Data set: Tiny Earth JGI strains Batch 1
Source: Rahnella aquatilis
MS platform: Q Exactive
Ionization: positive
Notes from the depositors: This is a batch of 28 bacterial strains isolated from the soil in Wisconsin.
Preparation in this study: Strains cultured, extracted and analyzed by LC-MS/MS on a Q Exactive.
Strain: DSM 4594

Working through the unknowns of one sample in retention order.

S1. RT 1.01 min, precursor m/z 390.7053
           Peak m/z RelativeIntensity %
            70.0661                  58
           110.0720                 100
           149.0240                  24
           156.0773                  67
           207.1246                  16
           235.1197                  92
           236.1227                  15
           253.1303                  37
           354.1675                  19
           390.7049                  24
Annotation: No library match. Formula: undetermined. Low-mass fragments fit 156.0773 C6H10N3O2+, 110.0720 C5H8N3+. Often a marker: 110.0720 (histidine immonium); isomers are possible.

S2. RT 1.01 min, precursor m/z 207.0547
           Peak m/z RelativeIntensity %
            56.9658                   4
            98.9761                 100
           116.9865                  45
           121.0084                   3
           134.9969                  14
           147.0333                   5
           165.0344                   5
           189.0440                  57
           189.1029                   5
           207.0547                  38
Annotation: Probably not a sample metabolite as such: calcium adduct ion, CaC6H15O5+.

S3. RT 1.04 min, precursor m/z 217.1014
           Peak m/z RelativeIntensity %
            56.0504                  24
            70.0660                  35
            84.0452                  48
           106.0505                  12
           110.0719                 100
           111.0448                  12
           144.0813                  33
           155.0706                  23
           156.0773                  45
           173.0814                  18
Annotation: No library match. Formula: undetermined. Low-mass fragments fit 111.0448 C6H7O2+, 84.0452 C4H6NO+. Often a marker: 84.0452 (glutamate or glutamine fragment); isomers are possible.

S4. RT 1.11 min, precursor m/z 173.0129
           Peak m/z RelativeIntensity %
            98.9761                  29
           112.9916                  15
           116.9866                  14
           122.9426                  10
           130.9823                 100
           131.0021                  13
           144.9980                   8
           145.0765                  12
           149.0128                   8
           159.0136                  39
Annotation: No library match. Formula: undetermined. Losses from the precursor: C2H2O to 131.0021, C2H4O2 to 112.9916.

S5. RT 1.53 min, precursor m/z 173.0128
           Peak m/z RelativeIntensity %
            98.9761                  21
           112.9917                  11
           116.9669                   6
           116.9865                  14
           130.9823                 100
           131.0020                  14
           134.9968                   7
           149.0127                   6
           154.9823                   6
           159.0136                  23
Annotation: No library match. Formula: undetermined. Losses from the precursor: C2H2O to 131.0020, C2H4O2 to 112.9917.

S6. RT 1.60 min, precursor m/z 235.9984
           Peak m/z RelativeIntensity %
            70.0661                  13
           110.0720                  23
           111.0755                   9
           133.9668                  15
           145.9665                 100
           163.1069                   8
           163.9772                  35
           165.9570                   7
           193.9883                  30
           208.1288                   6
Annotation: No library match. Formula: undetermined. Losses from the precursor: C2H2O to 193.9883.

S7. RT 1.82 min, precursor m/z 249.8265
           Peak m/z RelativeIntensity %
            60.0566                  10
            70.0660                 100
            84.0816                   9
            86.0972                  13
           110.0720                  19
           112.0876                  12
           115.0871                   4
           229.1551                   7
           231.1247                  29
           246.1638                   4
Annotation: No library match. Formula: undetermined.

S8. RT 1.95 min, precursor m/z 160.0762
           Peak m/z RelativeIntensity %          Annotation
            98.9760                   2
            99.9794                   3
           115.0549                   1 C9H7+ loss of CH3NO
           116.9865                   1
           117.9899                   2
           118.0657                  13 C8H8N+ loss of C2H2O
           130.0657                   2 C9H8N+ loss of CH2O
           131.0735                   1
           132.0812                  11 C9H10N+ loss of CO
           160.0762                 100         precursor
Annotation: [M+H]+ of C10H9NO; best candidate, uncertain: Indole-3-acetaldehyde, O=CCc1c[nH]c2ccccc12.
Chance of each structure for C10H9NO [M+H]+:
Indole-3-acetaldehyde, O=CCc1c[nH]c2ccccc12 (0.59)
something else (0.41)

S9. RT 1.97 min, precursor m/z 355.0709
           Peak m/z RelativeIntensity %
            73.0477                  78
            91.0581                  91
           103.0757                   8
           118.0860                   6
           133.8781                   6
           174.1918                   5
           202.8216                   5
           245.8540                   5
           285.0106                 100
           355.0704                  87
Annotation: Likely siloxane background ion.

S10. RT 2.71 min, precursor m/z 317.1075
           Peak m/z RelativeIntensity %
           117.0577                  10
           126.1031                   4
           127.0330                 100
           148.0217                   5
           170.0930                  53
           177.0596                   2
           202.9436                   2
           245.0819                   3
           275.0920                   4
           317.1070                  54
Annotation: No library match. Candidate ion formulas, none certain: C15H17N4O2S+ (70% of fragment height). The first would be C15H16N4O2S as [M+H]+. If C15H17N4O2S+: peaks explained: 170.0930 C7H12N3O2+, 148.0217 C8H6NS+, 127.0330 C5H7N2S+.

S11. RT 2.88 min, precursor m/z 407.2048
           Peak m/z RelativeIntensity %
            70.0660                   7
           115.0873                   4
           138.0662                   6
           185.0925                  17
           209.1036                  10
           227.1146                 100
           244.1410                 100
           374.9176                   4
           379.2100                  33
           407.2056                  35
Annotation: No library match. Formula: undetermined. Losses from the precursor: CO to 379.2100.

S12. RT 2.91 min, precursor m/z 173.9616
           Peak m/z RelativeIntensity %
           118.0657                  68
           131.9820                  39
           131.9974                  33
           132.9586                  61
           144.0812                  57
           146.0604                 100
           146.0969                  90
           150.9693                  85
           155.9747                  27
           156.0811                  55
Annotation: Likely inorganic or metal-containing ion.

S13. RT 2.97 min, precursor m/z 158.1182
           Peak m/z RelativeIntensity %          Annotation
            70.0660                  17 C4H8N+ loss of C4H8O2
            71.0501                  16 C4H7O+ loss of C4H9NO
            72.0817                   8 C4H10N+ loss of C4H6O2
            86.0608                  41 C4H8NO+ loss of C4H8O
            87.0686                  40
            88.0765                   9 C4H10NO+ loss of C4H6O
            98.0971                  72 C6H12N+ loss of C2H4O2
           130.0656                 100
           140.1074                  32 C8H14NO+ loss of H2O
           158.1180                  85         precursor
Annotation: Likely formula C8H15NO2 ([M+H]+, ion C8H16NO2+).

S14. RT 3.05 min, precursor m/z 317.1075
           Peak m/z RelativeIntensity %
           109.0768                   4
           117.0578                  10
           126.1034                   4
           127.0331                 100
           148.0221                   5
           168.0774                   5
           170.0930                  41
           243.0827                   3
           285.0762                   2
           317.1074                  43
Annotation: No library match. Candidate ion formulas, none certain: C15H17N4O2S+ (88% of fragment height). The first would be C15H16N4O2S as [M+H]+. If C15H17N4O2S+: fragments: 170.0930 C7H12N3O2+, 168.0774 C7H10N3O2+, 148.0221 C8H6NS+, 127.0331 C5H7N2S+.

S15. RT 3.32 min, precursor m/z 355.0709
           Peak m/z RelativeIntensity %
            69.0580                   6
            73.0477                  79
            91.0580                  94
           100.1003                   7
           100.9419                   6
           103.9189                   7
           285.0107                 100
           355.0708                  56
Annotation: Likely siloxane background ion.
